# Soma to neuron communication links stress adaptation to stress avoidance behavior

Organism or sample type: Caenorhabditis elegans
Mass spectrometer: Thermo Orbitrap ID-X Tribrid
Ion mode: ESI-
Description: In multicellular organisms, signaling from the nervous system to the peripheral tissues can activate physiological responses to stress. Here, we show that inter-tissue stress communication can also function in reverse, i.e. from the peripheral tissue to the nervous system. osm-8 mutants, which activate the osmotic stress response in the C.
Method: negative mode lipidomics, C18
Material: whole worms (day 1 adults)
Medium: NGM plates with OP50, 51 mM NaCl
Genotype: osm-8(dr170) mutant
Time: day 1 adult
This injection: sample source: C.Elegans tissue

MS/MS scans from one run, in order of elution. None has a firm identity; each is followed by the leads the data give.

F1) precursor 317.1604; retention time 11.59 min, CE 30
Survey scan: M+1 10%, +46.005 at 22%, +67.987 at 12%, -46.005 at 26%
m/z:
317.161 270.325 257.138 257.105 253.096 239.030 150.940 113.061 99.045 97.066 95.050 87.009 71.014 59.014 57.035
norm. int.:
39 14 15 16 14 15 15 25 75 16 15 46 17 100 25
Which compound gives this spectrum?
Tentative composition C15H25O7-. Estimated probability 0.69.
Peak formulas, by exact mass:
  317.161 = C15H25O7- precursor
  113.061 = C6H9O2-
  99.045 = C5H7O2-
  97.066 = C6H9O-
  95.050 = C6H7O-
  87.009 = C3H3O3-
  71.014 = C3H3O2-
  59.014 = C2H3O2-
  57.035 = C3H5O-

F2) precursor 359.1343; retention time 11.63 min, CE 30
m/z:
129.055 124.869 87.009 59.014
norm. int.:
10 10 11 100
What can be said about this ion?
Tentative composition C16H23O9-. Estimated probability 0.89. The spectrum may be mixed.
Peak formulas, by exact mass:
  129.055 = C6H9O3-
  87.009 = C3H3O3-
  59.014 = C2H3O2-

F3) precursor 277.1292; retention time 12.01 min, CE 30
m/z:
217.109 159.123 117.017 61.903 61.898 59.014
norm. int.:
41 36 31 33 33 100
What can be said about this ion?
Composition C12H21O7-; not identified further. This scan alone may not settle the call. Estimated probability 0.92. The spectrum may be mixed.
Peak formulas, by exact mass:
  217.109 = C10H17O5- loss of C2H4O2
  59.014 = C2H3O2-

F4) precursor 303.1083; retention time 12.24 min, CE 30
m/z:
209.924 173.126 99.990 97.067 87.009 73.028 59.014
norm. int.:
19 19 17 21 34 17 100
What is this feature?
Composition C13H19O8-; not identified further. This scan alone may not settle the call. Estimated probability 0.91. The spectrum may be mixed.
Peak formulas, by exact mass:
  97.067 = C6H9O-
  87.009 = C3H3O3-
  59.014 = C2H3O2-

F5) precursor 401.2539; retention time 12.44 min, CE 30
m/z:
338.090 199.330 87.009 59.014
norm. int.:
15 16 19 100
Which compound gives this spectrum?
Composition C21H37O7-; not identified further. Estimated probability 0.91. The spectrum may be mixed.
Peak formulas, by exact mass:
  87.009 = C3H3O3-
  59.014 = C2H3O2-

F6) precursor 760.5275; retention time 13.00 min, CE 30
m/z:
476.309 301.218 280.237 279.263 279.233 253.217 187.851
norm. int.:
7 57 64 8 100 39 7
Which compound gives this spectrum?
C44H75NO7P-; most likely C44H76NO7P as [M-H]-. No structure assigned. Estimated probability 0.88. The spectrum may be mixed.
Peak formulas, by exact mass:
  301.218 = C20H29O2-
  279.233 = C18H31O2-
  253.217 = C16H29O2-

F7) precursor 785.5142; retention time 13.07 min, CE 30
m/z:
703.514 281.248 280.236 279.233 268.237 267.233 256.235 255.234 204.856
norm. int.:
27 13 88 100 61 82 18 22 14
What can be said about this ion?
Composition C42H75NO10P-; not identified further. What was isolated is the M+1 isotope of that ion. The spectrum may be mixed.

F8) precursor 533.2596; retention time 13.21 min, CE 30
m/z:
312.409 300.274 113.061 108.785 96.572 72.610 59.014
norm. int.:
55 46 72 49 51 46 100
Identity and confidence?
Tentative composition C25H41O12-. Another ion of the same compound would help confirm this. Some main peaks are unassigned, so the spectrum may be mixed. The spectrum may be mixed.

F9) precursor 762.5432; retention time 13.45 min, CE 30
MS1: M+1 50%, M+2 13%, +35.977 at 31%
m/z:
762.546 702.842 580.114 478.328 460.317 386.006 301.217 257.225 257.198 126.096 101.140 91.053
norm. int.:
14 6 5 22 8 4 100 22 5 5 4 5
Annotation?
C44H77NO7P-; most likely C44H78NO7P as [M-H]-. No structure assigned. Likely class: Glycerophospholipids. This scan alone may not settle the call. Estimated probability 0.89.
Peak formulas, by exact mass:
  762.546 = C44H77NO7P- precursor
  301.217 = C20H29O2-

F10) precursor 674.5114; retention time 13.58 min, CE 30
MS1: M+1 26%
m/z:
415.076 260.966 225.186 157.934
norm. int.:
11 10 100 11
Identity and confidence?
Probably PE O-32:1, C37H74NO7P, as [M-H]-. Estimated probability 0.72.
Peak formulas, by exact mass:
  225.186 = C14H25O2-

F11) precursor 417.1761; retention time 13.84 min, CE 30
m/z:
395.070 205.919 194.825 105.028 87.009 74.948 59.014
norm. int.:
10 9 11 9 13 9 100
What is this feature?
Tentative composition C19H29O10-. Estimated probability 0.65. The spectrum may be mixed.
Peak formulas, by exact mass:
  87.009 = C3H3O3-
  59.014 = C2H3O2-

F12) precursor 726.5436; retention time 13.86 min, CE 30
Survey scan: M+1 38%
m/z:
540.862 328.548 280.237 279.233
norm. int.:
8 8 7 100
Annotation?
C41H77NO7P-; most likely C41H78NO7P as [M-H]-. No structure assigned. Likely class: Glycerophospholipids. Estimated probability 0.98.
Peak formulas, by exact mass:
  279.233 = C18H31O2-

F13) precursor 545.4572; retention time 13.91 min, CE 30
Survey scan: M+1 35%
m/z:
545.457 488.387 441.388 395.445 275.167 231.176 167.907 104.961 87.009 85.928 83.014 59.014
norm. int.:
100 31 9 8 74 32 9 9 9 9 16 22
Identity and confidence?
Tentative composition C35H61O4-. This scan alone may not settle the call.

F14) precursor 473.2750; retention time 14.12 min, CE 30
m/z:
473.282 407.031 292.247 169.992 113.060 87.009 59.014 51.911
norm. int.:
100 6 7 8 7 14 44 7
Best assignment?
Ranked ion formulas (unconfirmed): C24H41O9- (44% of fragment height). If C24H41O9-: main product ions: 113.060 C6H9O2-, 87.009 C3H3O3-, 59.014 C2H3O2-. The spectrum may be mixed.

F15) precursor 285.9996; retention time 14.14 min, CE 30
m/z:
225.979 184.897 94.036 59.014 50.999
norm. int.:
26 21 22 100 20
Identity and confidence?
Unknown. The spectrum may be mixed.
